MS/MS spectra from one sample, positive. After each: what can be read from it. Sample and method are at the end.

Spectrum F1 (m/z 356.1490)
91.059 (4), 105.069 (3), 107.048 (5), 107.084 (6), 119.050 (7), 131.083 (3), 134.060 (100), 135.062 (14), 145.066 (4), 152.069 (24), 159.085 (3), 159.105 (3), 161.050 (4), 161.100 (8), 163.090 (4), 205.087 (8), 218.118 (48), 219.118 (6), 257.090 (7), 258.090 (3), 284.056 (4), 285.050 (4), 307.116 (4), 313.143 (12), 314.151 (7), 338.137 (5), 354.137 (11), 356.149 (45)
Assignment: C20H22NO5+; most likely C20H21NO5 as [M+H]+. No structure assigned. It comes off at 7.1 min.
Annotated peaks: 107.048: C7H7O+ | 107.084: C8H11+ | 119.050: C8H7O+ | 134.060: C8H8NO+ | 218.118: C13H16NO2+ | 284.056: C15H10NO5+ | 313.143: C19H21O4+ | 338.137: C20H20NO4+ | 356.149: C20H22NO5+ precursor

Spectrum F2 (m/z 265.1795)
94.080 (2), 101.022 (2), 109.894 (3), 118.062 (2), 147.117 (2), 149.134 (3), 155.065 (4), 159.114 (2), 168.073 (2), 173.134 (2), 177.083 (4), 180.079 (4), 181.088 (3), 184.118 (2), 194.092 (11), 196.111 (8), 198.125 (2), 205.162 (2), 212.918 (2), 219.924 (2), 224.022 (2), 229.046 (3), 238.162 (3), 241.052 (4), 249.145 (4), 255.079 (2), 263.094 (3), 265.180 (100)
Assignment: Tentative composition C16H25O3+. It comes off at 7.1 min.

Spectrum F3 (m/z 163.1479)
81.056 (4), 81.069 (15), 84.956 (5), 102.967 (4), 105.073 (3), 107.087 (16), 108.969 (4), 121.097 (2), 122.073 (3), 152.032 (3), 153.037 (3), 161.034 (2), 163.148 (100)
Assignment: The ion is C12H19+. This scan alone may not settle the call. It comes off at 7.1 min.

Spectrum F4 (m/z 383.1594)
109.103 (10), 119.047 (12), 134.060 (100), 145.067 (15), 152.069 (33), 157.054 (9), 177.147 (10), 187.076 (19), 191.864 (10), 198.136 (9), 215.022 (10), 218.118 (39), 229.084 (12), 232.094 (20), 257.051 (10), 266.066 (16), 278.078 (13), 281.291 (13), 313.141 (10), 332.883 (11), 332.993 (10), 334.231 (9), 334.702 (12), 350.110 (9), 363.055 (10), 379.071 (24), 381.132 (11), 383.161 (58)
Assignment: C21H23N2O5+; most likely C21H22N2O5 as [M+H]+. No structure assigned. This scan alone may not settle the call. It comes off at 7.2 min.
Annotated peaks: 119.047: C8H7O+ | 134.060: C8H8NO+ | 152.069: C8H10NO2+ | 187.076: C12H11O2+ | 218.118: C13H16NO2+ | 229.084: C14H13O3+ | 313.141: C19H21O4+ | 383.161: C21H23N2O5+ precursor

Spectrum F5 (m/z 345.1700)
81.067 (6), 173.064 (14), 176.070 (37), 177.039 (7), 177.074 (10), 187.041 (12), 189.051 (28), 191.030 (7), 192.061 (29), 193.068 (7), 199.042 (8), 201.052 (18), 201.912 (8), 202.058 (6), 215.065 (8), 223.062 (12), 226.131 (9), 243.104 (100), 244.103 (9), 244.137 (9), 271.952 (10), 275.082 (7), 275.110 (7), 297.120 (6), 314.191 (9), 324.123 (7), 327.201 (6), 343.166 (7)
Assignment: The ion is C20H25O5+. This scan alone may not settle the call. Much of the strong signal is not assigned to this ion. It comes off at 7.2 min.

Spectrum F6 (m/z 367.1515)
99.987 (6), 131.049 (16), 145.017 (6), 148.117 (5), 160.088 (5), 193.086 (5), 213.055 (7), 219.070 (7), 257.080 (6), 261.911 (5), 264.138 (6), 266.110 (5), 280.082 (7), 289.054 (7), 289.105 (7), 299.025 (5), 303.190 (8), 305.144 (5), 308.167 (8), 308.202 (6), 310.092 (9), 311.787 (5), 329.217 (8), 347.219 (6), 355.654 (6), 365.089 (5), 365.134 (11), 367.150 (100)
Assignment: Tentative composition C20H24NaO5+. This scan alone may not settle the call. It comes off at 7.2 min.

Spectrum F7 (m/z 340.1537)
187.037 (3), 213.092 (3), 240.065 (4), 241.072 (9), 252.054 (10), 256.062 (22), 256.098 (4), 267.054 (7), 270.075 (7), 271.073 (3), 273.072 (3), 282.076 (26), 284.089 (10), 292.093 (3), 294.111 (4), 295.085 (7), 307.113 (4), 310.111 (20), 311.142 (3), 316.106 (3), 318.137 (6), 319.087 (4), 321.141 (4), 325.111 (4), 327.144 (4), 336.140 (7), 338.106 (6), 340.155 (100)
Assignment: Tentative composition C20H22NO4+. It comes off at 7.2 min.

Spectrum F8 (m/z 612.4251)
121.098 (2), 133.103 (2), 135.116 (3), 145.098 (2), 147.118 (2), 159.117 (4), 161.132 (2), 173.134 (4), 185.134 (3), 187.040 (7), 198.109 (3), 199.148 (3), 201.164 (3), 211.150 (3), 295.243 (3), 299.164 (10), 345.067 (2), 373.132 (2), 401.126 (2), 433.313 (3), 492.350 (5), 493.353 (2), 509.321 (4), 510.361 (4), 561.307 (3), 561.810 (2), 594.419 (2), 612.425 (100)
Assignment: Tentative composition C37H58NO6+. This scan alone may not settle the call. It comes off at 7.2 min.
Annotated peaks: 135.116: C10H15+ | 159.117: C12H15+ | 161.132: C12H17+ | 187.040: C11H7O3+ | 199.148: C15H19+ | 201.164: C15H21+ | 295.243: C22H31+ | 299.164: C19H23O3+ | 492.350: C32H46NO3+ | 509.321: C32H45O5+ | 510.361: C32H48NO4+ | 612.425: C37H58NO6+ precursor

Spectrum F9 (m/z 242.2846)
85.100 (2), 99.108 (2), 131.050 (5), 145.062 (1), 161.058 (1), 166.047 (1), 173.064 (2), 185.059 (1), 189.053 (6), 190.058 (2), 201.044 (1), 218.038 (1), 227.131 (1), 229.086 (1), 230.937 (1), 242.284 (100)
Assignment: Tentative composition C16H36N+. It comes off at 7.3 min.

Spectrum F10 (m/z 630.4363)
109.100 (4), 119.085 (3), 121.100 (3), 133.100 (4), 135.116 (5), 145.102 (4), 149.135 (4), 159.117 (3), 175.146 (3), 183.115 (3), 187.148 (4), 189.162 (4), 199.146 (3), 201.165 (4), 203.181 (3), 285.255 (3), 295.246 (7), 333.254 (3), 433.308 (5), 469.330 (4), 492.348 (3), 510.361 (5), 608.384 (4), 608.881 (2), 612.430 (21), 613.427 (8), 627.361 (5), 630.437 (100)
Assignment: Tentative composition C37H60NO7+. This ion alone may not settle the call. It comes off at 7.3 min.

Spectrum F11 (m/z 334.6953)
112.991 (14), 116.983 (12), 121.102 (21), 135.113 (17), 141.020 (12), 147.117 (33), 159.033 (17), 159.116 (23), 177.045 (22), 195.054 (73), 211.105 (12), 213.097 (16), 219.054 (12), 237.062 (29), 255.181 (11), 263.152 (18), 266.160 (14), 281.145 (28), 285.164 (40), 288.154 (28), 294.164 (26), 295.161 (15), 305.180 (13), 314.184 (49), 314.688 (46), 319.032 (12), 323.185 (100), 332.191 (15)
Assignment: Mass differences fit HF to 314.688. By mass alone: 121.102 C9H13+. It comes off at 7.3 min.

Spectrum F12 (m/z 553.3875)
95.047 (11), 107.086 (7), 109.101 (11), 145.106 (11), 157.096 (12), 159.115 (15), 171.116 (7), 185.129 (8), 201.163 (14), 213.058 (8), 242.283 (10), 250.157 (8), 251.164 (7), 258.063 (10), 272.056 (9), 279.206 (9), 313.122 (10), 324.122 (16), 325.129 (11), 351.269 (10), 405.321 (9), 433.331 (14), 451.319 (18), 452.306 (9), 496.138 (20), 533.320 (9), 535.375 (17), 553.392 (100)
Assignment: Tentative composition C35H53O5+. This scan alone may not settle the call. It comes off at 7.4 min.

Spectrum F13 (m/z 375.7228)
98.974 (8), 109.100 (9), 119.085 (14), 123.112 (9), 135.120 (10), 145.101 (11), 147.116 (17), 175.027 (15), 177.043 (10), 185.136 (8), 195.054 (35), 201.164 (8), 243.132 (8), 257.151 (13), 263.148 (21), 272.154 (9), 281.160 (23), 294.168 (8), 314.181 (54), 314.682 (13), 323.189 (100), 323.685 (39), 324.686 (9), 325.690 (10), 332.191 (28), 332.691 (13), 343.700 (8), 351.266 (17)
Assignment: By mass alone: 147.116 C11H15+, 145.101 C11H13+. It comes off at 7.4 min.

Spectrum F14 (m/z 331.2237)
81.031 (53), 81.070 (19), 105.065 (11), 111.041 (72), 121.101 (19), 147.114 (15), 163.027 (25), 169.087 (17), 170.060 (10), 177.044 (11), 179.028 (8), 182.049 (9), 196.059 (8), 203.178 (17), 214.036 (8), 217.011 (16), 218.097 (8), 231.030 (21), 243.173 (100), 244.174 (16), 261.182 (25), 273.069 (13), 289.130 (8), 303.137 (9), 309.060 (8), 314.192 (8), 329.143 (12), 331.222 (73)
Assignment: Tentative composition C19H32NaO3+. This scan alone may not settle the call. It comes off at 7.4 min.
Annotated peaks: 81.031: C3H6NaO+ | 81.070: C6H9+ | 111.041: C4H8NaO2+ | 121.101: C9H13+ | 243.173: C17H23O+ | 331.222: C19H32NaO3+ precursor
Possible structures for C19H32O3 [M+Na]+ (probability): CC1=CC2C(CC1OC(=O)C(C)C)C(C)CCC2C(C)(C)O 14% | something else 86%

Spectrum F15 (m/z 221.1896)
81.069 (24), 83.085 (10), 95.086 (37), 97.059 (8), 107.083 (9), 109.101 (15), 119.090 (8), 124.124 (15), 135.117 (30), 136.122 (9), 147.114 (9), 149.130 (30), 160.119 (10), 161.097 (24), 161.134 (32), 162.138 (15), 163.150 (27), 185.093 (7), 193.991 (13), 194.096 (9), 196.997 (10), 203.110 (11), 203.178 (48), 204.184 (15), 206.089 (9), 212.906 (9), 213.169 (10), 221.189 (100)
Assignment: The ion is C15H25O+. It comes off at 7.5 min.

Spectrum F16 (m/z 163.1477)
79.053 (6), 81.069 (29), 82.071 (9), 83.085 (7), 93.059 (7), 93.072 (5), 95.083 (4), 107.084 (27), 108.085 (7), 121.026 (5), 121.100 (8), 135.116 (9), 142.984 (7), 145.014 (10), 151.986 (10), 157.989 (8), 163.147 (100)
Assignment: The ion is C12H19+. This scan alone may not settle the call. It comes off at 7.5 min.

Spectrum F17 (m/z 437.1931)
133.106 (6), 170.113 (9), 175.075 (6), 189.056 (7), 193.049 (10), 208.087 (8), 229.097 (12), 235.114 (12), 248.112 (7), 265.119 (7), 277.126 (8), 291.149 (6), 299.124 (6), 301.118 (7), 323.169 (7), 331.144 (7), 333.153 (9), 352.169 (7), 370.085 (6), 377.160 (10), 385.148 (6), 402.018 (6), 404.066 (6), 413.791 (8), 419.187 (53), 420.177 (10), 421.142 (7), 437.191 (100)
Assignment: The ion is C24H30NaO6+. This ion alone may not settle the call. It comes off at 7.5 min.

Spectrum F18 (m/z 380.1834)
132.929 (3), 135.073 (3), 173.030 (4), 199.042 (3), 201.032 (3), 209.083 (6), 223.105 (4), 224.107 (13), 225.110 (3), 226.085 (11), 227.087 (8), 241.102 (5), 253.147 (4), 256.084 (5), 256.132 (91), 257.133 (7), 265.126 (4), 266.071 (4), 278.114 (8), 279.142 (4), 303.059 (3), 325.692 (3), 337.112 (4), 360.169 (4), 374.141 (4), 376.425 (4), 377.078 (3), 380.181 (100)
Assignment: C21H27NNaO4+; most likely C21H27NO4 as [M+Na]+. No structure assigned. This scan alone may not settle the call. It comes off at 7.5 min.
Annotated peaks: 224.107: C15H14NO+ | 227.087: C18H11+ | 241.102: C19H13+ | 380.181: C21H27NNaO4+ precursor

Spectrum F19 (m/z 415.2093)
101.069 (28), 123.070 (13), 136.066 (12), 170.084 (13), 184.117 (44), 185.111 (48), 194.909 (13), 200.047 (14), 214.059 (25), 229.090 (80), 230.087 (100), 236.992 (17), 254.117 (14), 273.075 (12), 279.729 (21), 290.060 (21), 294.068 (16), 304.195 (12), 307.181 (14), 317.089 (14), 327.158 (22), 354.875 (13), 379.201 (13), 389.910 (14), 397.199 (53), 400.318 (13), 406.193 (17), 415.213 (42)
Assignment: Tentative composition C24H31O6+. This scan alone may not settle the call. Much of the strong signal is not assigned to this ion. It comes off at 7.5 min.

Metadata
Organism: Citrus sinensis
Instrument: maXis 4G
Preparation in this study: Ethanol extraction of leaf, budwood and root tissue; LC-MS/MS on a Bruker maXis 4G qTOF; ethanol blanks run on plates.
Strain: Hamlin scion
Material: Roots
Extract: ethanol
Title: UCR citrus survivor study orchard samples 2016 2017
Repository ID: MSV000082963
